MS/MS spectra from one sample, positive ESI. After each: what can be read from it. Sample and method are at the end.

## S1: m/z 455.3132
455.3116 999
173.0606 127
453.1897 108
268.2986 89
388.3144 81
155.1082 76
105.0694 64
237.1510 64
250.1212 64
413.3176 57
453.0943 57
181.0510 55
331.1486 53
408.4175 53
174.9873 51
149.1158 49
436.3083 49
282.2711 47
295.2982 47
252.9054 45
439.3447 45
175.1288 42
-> Tentative composition C27H44NaO4+. This ion alone may not settle the call. Observed at 7.8 min.

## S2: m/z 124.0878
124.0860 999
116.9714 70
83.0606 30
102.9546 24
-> Tentative composition C6H10N3+. This scan alone may not settle the call. Observed at 8.0 min.

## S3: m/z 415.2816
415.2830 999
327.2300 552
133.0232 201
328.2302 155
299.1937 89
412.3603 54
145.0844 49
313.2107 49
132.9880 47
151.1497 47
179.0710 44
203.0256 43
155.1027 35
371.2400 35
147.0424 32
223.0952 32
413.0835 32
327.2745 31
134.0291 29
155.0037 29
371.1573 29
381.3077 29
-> Tentative composition C24H40NaO4+. This scan alone may not settle the call. Confidence 0.83. Observed at 7.6 min.
Fragment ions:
147.0424 = C7H8NaO2+
179.0710 = C10H11O3+
415.2830 = C24H40NaO4+ (precursor)

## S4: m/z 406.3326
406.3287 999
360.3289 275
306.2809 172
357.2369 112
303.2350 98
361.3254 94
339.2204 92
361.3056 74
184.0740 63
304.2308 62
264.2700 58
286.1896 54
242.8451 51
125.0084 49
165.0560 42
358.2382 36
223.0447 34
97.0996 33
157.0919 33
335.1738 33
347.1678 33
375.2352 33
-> Tentative composition C25H44NO3+. Observed at 7.6 min.

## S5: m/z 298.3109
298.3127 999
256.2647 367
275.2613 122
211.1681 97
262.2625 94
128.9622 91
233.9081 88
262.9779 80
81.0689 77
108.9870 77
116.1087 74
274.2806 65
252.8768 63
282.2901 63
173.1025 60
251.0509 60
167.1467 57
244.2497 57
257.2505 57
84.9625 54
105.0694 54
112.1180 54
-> Likely formula C19H39NO ([M+H]+, ion C19H40NO+). Observed at 7.8 min.

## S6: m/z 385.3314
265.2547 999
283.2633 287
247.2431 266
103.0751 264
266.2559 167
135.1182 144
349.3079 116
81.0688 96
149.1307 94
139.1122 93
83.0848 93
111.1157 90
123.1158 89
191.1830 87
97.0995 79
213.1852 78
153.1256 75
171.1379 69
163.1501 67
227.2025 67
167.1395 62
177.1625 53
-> Tentative composition C23H45O4+. This scan alone may not settle the call. Observed at 7.9 min.

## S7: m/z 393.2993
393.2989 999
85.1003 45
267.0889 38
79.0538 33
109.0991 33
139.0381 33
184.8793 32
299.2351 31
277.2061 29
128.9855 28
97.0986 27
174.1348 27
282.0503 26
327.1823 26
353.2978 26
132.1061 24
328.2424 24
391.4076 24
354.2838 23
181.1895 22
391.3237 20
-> Tentative composition C24H41O4+. This scan alone may not settle the call. Observed at 7.6 min.

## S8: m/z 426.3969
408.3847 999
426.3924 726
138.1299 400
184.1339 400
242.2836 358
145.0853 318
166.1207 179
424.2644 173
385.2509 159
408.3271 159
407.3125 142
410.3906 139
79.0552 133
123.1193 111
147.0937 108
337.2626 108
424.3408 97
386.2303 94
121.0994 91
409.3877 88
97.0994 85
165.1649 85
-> Tentative composition C26H52NO3+. Confidence 0.88. Observed at 7.7 min.
Fragment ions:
79.0552 = C6H7+
145.0853 = C7H13O3+
165.1649 = C12H21+
184.1339 = C10H18NO2+
242.2836 = C16H36N+
408.3847 = C26H50NO2+ loss of H2O
426.3924 = C26H52NO3+ (precursor)

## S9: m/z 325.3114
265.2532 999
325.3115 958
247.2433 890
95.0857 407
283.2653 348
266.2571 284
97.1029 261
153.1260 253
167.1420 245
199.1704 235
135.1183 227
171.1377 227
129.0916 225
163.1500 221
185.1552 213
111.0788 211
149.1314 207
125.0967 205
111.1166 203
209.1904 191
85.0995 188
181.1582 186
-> Likely formula C21H40O2 ([M+H]+, ion C21H41O2+). Likely class: Fatty Acyls. Confidence 0.86. Observed at 7.8 min.
Fragment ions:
95.0857 = C7H11+
111.1166 = C8H15+
125.0967 = C8H13O+
129.0916 = C7H13O2+
149.1314 = C11H17+
153.1260 = C10H17O+
167.1420 = C11H19O+
171.1377 = C10H19O2+
181.1582 = C12H21O+
199.1704 = C12H23O2+
209.1904 = C14H25O+
247.2433 = C18H31+ loss of C3H10O2
265.2532 = C18H33O+ loss of C3H8O
325.3115 = C21H41O2+ (precursor)

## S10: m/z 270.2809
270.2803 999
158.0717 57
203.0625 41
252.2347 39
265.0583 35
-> Composition C17H36NO+; not identified further. This scan alone may not settle the call. Observed at 7.9 min.

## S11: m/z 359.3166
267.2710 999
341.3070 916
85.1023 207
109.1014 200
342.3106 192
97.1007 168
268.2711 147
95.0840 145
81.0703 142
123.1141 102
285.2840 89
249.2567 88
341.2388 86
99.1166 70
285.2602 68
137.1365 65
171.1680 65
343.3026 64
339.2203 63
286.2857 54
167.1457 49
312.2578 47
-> Composition C21H43O4+; not identified further. This scan alone may not settle the call. Confidence 0.96. Observed at 7.7 min.
Fragment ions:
81.0703 = C6H9+
85.1023 = C6H13+
97.1007 = C7H13+
99.1166 = C7H15+
109.1014 = C8H13+
249.2567 = C18H33+
341.3070 = C21H41O3+ loss of H2O

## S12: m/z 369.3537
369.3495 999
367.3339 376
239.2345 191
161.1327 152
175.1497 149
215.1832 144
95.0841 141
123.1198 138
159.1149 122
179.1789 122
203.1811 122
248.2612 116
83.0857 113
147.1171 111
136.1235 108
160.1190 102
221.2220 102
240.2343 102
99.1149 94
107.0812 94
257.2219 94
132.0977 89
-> Composition C27H45+; not identified further. This scan alone may not settle the call. Observed at 7.8 min.

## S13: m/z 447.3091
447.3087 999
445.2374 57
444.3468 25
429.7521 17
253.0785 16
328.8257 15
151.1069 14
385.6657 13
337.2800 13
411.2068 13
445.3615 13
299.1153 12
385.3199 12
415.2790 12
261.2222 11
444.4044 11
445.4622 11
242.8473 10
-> Losses from the precursor: CH4O to 415.2790. Fragments with one fitting formula: 151.1069 C5H15N2O3+. Observed at 7.7 min.

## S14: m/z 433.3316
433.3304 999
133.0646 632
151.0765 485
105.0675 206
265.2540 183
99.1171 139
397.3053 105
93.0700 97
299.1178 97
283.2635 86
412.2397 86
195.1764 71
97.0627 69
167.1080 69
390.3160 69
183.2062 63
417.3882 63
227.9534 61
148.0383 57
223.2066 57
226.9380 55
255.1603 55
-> Tentative composition C27H45O4+. Observed at 7.9 min.

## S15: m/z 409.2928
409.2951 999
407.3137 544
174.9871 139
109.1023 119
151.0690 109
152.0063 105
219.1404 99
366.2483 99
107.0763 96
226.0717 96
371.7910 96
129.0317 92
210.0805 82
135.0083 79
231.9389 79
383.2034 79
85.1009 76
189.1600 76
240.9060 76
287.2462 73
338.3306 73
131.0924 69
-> Fragments with one fitting formula: 109.1023 C8H13+, 85.1009 C6H13+. Observed at 7.7 min.

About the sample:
Organism: Homo sapiens
Mass spectrometer: impact
Sample: material: feces; time: day 18; clinical group: healthy; extract: ethanol-water (9:1); method: C18 reverse phase, ESI positive, Maxis Impact HD
Dataset: Malawi Legume Study
